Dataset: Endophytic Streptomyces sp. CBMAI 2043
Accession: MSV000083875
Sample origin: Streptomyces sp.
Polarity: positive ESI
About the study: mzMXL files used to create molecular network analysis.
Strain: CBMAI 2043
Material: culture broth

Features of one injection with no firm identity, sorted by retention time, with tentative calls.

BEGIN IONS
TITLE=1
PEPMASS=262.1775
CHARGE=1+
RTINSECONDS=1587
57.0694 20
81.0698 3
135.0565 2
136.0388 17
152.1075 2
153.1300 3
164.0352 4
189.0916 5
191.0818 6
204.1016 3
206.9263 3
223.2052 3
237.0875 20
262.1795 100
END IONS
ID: Ion C16H24NO2+, likely [M+H]+ of C16H23NO2; structure open. Confidence 0.70.

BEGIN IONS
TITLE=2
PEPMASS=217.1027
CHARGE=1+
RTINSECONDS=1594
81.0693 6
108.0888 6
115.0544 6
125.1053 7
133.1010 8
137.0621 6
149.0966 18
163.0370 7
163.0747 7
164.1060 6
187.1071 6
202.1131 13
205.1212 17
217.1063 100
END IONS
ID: By mass alone: 133.1010 C10H13+, 81.0693 C6H9+. Formula: undetermined. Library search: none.

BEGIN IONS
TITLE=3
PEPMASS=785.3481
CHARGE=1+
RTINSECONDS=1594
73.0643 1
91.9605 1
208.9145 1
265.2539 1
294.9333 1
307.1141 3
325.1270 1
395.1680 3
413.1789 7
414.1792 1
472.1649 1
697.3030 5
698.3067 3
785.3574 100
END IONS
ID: Ion C36H58NaO17+, likely [M+Na]+ of C36H58O17; structure open. Confidence 0.75.
Possible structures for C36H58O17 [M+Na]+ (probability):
CC(C)C(=O)OCC1(OC2OC(CO)C(OC(=O)C(C)C)C(OC(=O)C(C)C)C2OC(=O)C(C)C)OC(CO)C(OC(=O)C(C)C)C1OC(=O)C(C)C, p=0.27
CCCC(=O)OCC1(OC2OC(CO)C(OC(=O)CCC)C(OC(=O)CCC)C2OC(=O)CCC)OC(CO)C(OC(=O)CCC)C1OC(=O)CCC, p=0.12
CC(C)C(=O)OCC1OC(OC2(COC(=O)C(C)C)OC(COC(=O)C(C)C)C(O)C2OC(=O)C(C)C)C(OC(=O)C(C)C)C(OC(=O)C(C)C)C1O (in silico), p=0.03
other, p=0.58

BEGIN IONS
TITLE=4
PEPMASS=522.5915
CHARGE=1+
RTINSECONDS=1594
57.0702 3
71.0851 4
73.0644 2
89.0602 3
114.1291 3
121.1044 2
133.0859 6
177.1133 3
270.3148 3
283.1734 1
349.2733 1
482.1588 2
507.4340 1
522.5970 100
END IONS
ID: Ion formula probably C36H76N+.

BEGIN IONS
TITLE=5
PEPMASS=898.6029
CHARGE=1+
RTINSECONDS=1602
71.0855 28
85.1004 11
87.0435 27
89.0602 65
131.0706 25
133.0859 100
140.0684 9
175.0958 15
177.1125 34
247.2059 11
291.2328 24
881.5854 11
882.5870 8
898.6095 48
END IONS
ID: Precursor loses NH3 to 881.5854. Assigned ions: 177.1125 C8H17O4+, 133.0859 C6H13O3+, 89.0602 C4H9O2+, 71.0855 C5H11+. Tentatively CCCCCCCCCc1ccc(OCCOCCOCCOCCOCCOCCOCCOCCOCCOCCOCCOCCOCCOCCOCCO)cc1 or a related isomer (C45H84O16, [M+NH4]+). Confidence 0.51.
Possible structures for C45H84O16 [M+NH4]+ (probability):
CCCCCCCCCc1ccc(OCCOCCOCCOCCOCCOCCOCCOCCOCCOCCOCCOCCOCCOCCOCCO)cc1, p=0.39
CCC(C)CCC(CC)c1ccc(OCCOCCOCCOCCOCCOCCOCCOCCOCCOCCOCCOCCOCCOCCOCCO)cc1, p=0.04
other, p=0.57

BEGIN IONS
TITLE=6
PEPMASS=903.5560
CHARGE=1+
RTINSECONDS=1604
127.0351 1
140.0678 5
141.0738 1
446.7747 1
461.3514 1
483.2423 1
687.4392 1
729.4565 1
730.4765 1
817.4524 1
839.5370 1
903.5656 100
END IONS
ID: Ion formula probably C45H84NaO16+. Another ion of the same compound would help confirm this.

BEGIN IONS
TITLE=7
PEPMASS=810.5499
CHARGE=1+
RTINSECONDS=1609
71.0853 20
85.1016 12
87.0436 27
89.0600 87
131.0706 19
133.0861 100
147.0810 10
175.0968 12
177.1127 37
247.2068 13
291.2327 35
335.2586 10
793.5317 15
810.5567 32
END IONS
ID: Precursor loses NH3 to 793.5317. Assigned ions: 291.2327 C19H31O2+, 177.1127 C8H17O4+, 133.0861 C6H13O3+, 89.0600 C4H9O2+, 87.0436 C4H7O2+, 71.0853 C5H11+. Tentatively CCCCCCCCCc1ccc(OCCOCCOCCOCCOCCOCCOCCOCCOCCOCCOCCOCCOCCO)cc1 or a related isomer (C41H76O14, [M+NH4]+). Confidence 0.52.
Possible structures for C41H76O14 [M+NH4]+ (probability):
CCCCCCCCCc1ccc(OCCOCCOCCOCCOCCOCCOCCOCCOCCOCCOCCOCCOCCO)cc1, p=0.23
CCCCCCC(C)(C)c1ccc(OCCOCCOCCOCCOCCOCCOCCOCCOCCOCCOCCOCCOCCO)cc1, p=0.05
CCC(C)CCC(CC)c1ccc(OCCOCCOCCOCCOCCOCCOCCOCCOCCOCCOCCOCCOCCO)cc1, p=0.05
CCCCCC(C)(CC)c1ccc(OCCOCCOCCOCCOCCOCCOCCOCCOCCOCCOCCOCCOCCO)cc1, p=0.03
other, p=0.64

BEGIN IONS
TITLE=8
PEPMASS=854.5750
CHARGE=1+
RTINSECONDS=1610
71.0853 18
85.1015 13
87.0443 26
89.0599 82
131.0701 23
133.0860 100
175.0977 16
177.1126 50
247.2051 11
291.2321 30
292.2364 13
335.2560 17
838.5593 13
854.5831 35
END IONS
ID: Tentatively CCCCCCCCCc1ccc(OCCOCCOCCOCCOCCOCCOCCOCCOCCOCCOCCOCCOCCOCCO)cc1 or a related isomer (C43H80O15, [M+NH4]+). Confidence 0.50.
Possible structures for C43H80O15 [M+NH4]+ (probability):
CCCCCCCCCc1ccc(OCCOCCOCCOCCOCCOCCOCCOCCOCCOCCOCCOCCOCCOCCO)cc1, p=0.41
CCCCCCC(C)(C)c1ccc(OCCOCCOCCOCCOCCOCCOCCOCCOCCOCCOCCOCCOCCOCCO)cc1, p=0.19
other, p=0.40

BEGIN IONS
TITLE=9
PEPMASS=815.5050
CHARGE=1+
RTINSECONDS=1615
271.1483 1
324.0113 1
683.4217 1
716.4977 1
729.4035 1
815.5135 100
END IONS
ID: Tentatively CCCCCCCCCc1ccc(OCCOCCOCCOCCOCCOCCOCCOCCOCCOCCOCCOCCOCCO)cc1 or a related isomer (C41H76O14, [M+Na]+). Another ion of the same compound would help confirm this. Confidence 0.52.

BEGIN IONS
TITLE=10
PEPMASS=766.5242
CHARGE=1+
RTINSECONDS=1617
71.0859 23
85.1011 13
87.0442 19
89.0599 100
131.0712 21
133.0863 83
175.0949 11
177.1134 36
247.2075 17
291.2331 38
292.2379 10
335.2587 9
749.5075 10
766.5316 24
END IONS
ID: Precursor loses NH3 to 749.5075. Tentatively CCCCCCCCCc1ccc(OCCOCCOCCOCCOCCOCCOCCOCCOCCOCCOCCOCCO)cc1 or a related isomer (C39H72O13, [M+NH4]+). Confidence 0.51.
Possible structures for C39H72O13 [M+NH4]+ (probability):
CCCCCCCCCc1ccc(OCCOCCOCCOCCOCCOCCOCCOCCOCCOCCOCCOCCO)cc1, p=0.14
CCCCCCC(C)(C)c1ccc(OCCOCCOCCOCCOCCOCCOCCOCCOCCOCCOCCOCCO)cc1, p=0.13
other, p=0.73

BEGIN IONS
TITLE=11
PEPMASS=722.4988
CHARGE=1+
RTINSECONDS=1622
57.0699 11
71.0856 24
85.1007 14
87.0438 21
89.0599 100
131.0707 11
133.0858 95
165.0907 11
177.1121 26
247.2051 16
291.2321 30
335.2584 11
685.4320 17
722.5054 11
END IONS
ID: Fragment formulas: 291.2321 C19H31O2+, 177.1121 C8H17O4+, 133.0858 C6H13O3+, 89.0599 C4H9O2+, 87.0438 C4H7O2+, 71.0856 C5H11+. Tentatively CCCCCCCCCc1ccc(OCCOCCOCCOCCOCCOCCOCCOCCOCCOCCOCCO)cc1 or a related isomer (C37H68O12, [M+NH4]+). Likely class: Phenol ethers. Confidence 0.52.
Possible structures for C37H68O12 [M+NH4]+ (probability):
CCCCCCCCCc1ccc(OCCOCCOCCOCCOCCOCCOCCOCCOCCOCCOCCO)cc1, p=0.37
CCCCCCC(C)(C)c1ccc(OCCOCCOCCOCCOCCOCCOCCOCCOCCOCCOCCO)cc1, p=0.11
CCC(C)CCC(CC)c1ccc(OCCOCCOCCOCCOCCOCCOCCOCCOCCOCCOCCO)cc1, p=0.06
other, p=0.46

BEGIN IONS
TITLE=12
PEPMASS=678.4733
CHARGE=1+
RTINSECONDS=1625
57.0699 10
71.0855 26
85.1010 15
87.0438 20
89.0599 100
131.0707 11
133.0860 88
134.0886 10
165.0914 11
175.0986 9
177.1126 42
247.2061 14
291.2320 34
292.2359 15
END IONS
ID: Tentatively CC(C)CCCCCCc1ccc(OCCOCCOCCOCCOCCOCCOCCOCCOCCOCCO)cc1 or a related isomer (C35H64O11, [M+NH4]+). Likely class: Phenol ethers. Confidence 0.52.
Possible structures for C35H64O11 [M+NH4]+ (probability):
CCCCCCCCCc1ccc(OCCOCCOCCOCCOCCOCCOCCOCCOCCOCCO)cc1, p=0.29
CCCCCCC(C)(C)c1ccc(OCCOCCOCCOCCOCCOCCOCCOCCOCCOCCO)cc1, p=0.14
CC(C)C(C)CC(C)(C)c1ccc(OCCOCCOCCOCCOCCOCCOCCOCCOCCOCCO)cc1, p=0.06
CC(C)CCCCCCc1ccc(OCCOCCOCCOCCOCCOCCOCCOCCOCCOCCO)cc1, p=0.03
other, p=0.48

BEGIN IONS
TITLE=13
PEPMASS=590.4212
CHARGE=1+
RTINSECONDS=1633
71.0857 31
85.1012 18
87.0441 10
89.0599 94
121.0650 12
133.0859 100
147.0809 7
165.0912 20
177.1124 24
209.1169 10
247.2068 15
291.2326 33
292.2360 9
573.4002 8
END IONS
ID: Assigned ions: 291.2326 C19H31O2+, 165.0912 C10H13O2+, 85.1012 C6H13+, 71.0857 C5H11+. Tentatively CCCCCCCCCc1ccc(OCCOCCOCCOCCOCCOCCOCCOCCO)cc1 or a related isomer (C31H56O9, [M+NH4]+). Confidence 0.52.
Possible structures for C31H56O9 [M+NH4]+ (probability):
CCCCCCCCCc1ccc(OCCOCCOCCOCCOCCOCCOCCOCCO)cc1, p=0.30
CCCCCCC(C)(C)c1ccc(OCCOCCOCCOCCOCCOCCOCCOCCO)cc1, p=0.20
other, p=0.50

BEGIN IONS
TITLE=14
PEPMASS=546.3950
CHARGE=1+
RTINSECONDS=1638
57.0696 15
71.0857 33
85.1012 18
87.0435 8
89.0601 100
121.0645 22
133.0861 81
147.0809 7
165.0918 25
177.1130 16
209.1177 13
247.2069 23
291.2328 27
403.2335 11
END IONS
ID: Tentatively CCCCCCCCCc1ccc(OCCOCCOCCOCCOCCOCCOCCO)cc1 or a related isomer (C29H52O8, [M+NH4]+). Likely class: Benzene and substituted derivatives. Confidence 0.52.
Possible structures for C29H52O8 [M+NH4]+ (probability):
CCCCCCCCCc1ccc(OCCOCCOCCOCCOCCOCCOCCO)cc1, p=0.22
CCCCCCC(C)(C)c1ccc(OCCOCCOCCOCCOCCOCCOCCO)cc1, p=0.18
other, p=0.60

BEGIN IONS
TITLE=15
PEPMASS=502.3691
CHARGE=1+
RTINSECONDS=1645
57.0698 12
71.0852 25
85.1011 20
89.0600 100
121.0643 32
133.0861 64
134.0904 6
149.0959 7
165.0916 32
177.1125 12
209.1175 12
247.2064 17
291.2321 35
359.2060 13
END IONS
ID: Tentatively CCCCCCCCCc1ccc(OCCOCCOCCOCCOCCOCCO)cc1 or a related isomer (C27H48O7, [M+NH4]+). Confidence 0.52.
Possible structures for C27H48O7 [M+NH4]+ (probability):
CCCCCCCCCc1ccc(OCCOCCOCCOCCOCCOCCO)cc1, p=0.41
CCCCCCC(C)(C)c1ccc(OCCOCCOCCOCCOCCOCCO)cc1, p=0.15
CCCCCCCCCc1ccccc1OCCOCCOCCOCCOCCOCCO, p=0.05
other, p=0.39

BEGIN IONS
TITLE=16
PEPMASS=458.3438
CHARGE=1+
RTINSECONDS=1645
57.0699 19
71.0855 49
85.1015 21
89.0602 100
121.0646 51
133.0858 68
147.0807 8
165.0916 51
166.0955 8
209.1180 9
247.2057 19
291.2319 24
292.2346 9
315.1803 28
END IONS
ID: Fragments: 315.1803 C16H27O6+, 247.2057 C17H27O+, 165.0916 C10H13O2+, 121.0646 C8H9O+, 85.1015 C6H13+, 71.0855 C5H11+. Tentatively CCCCCCCCCc1ccc(OCCOCCOCCOCCOCCO)cc1 or a related isomer (C25H44O6, [M+NH4]+). Confidence 0.51.
Possible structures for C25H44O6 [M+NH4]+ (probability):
CCCCCCC(C)(C)c1ccc(OCCOCCOCCOCCOCCO)cc1, p=0.28
CCCCCCCCCc1ccc(OCCOCCOCCOCCOCCO)cc1, p=0.14
other, p=0.58

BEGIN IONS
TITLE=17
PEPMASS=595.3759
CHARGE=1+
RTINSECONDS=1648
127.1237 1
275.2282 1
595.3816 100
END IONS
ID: Composition C31H56NaO9+; not identified further. Another ion of the same compound would help confirm this.

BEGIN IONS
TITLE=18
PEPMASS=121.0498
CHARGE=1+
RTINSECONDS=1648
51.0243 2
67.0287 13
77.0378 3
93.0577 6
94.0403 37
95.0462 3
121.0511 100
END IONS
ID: Precursor loses HCN to 94.0403. [M+H]+ of C5H4N4; best candidate, uncertain: Purine, c1ncc2nc[nH]c2n1. This scan alone may not settle the call. Confidence 0.66.
Possible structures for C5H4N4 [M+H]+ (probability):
Purine, c1ncc2nc[nH]c2n1, p=0.66
2,4,7,8-tetrazabicyclo[4.2.1]nona-1(8),2,4,6(9)-tetraene, C1=NC=Nc2cc1[nH]n2, p=0.03
other, p=0.31

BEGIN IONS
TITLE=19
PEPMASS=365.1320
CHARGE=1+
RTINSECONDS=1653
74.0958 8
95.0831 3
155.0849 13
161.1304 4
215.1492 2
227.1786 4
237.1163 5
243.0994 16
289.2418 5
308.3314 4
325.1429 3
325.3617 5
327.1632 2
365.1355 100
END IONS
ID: By mass alone: 155.0849 C12H11+, 74.0958 C4H12N+. Formula: undetermined. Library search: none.

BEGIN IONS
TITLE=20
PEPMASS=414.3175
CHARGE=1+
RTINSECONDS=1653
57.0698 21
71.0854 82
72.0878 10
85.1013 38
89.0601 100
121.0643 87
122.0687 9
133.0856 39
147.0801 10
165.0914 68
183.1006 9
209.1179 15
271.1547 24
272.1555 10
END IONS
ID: Tentatively nonoxynol 4, CCCCCCCCCc1ccc(OCCOCCOCCOCCO)cc1 or a related isomer (C23H40O5, [M+NH4]+). Confidence 0.51.
Possible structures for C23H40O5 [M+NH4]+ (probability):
CCCCCCC(C)(C)c1ccc(OCCOCCOCCOCCO)cc1, p=0.30
nonoxynol 4, CCCCCCCCCc1ccc(OCCOCCOCCOCCO)cc1, p=0.15
other, p=0.55

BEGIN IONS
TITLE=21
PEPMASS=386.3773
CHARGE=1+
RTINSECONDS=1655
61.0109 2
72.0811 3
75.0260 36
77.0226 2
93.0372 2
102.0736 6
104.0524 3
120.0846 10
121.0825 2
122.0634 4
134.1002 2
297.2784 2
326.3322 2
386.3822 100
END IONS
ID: By mass alone: 77.0226 C2H5O3+, 72.0811 C4H10N+. Formula: undetermined. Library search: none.

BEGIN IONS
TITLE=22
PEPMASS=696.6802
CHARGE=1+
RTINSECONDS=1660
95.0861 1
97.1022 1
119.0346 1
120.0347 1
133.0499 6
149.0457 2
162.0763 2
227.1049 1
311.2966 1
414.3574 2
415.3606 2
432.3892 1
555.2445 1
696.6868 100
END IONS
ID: Peaks explained: 414.3574 C24H48NO4+, 162.0763 C6H12NO4+, 133.0499 C5H9O4+, 119.0346 C4H7O4+, 97.1022 C7H13+, 95.0861 C7H11+. Ion formula probably C44H90NO4+.

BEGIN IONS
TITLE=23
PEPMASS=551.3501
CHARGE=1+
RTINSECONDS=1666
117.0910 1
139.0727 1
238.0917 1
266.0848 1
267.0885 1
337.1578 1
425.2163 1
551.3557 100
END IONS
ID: Composition C29H52NaO8+; not identified further. Another ion of the same compound would help confirm this.

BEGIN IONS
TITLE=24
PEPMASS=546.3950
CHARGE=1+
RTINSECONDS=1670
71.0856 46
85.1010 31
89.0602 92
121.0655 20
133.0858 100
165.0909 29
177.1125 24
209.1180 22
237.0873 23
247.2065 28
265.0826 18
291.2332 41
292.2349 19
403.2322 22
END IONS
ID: Tentatively CCCCCCCCCc1ccc(OCCOCCOCCOCCOCCOCCOCCO)cc1 or a related isomer (C29H52O8, [M+NH4]+). Confidence 0.52.
Possible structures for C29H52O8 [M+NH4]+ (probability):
CCCCCCCCCc1ccc(OCCOCCOCCOCCOCCOCCOCCO)cc1, p=0.22
CCCCCCC(C)(C)c1ccc(OCCOCCOCCOCCOCCOCCOCCO)cc1, p=0.18
other, p=0.60

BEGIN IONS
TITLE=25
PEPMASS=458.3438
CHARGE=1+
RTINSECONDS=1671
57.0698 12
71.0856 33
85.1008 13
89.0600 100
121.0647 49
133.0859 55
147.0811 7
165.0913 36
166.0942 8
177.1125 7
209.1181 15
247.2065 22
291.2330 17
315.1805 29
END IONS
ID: Tentatively CCCCCCCCCc1ccc(OCCOCCOCCOCCOCCO)cc1 or a related isomer (C25H44O6, [M+NH4]+). Confidence 0.51.
Possible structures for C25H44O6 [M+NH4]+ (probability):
CCCCCCC(C)(C)c1ccc(OCCOCCOCCOCCOCCO)cc1, p=0.28
CCCCCCCCCc1ccc(OCCOCCOCCOCCOCCO)cc1, p=0.14
other, p=0.58

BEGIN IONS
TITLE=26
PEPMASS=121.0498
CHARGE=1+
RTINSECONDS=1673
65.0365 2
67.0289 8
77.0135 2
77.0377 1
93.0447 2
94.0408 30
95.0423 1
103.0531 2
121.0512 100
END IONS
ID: Precursor loses HCN to 94.0408. Likely Purine, c1ncc2nc[nH]c2n1 (C5H4N4, [M+H]+). Confidence 0.83.
Possible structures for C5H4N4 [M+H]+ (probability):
Purine, c1ncc2nc[nH]c2n1, p=0.83
other, p=0.17

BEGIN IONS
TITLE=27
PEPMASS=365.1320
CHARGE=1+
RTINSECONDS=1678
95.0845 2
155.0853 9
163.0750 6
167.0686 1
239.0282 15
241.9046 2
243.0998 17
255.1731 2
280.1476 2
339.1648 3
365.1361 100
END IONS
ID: Ion formula probably C20H22NaO5+. Confidence 0.51.

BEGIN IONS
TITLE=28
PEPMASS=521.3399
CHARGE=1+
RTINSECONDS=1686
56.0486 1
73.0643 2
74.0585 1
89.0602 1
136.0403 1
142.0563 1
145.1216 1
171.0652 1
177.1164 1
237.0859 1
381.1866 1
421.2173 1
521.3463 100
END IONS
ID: Composition C28H50NaO7+; not identified further. Another ion of the same compound would help confirm this.

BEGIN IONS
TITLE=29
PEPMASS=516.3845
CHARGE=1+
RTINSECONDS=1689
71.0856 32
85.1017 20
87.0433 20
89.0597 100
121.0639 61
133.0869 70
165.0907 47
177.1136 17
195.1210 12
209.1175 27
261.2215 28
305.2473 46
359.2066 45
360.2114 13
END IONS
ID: Peaks explained: 359.2066 C18H31O7+, 165.0907 C10H13O2+, 71.0856 C5H11+. Tentatively CCCCCCCCCCc1ccc(OCCOCCOCCOCCOCCOCCO)cc1 or a related isomer (C28H50O7, [M+NH4]+). Confidence 0.52.
Possible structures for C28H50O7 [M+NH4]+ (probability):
CCCCCCCCCCc1ccc(OCCOCCOCCOCCOCCOCCO)cc1, p=0.30
CCCCCCCC(C)(C)c1ccc(OCCOCCOCCOCCOCCOCCO)cc1 (in silico), p=0.03
other, p=0.67
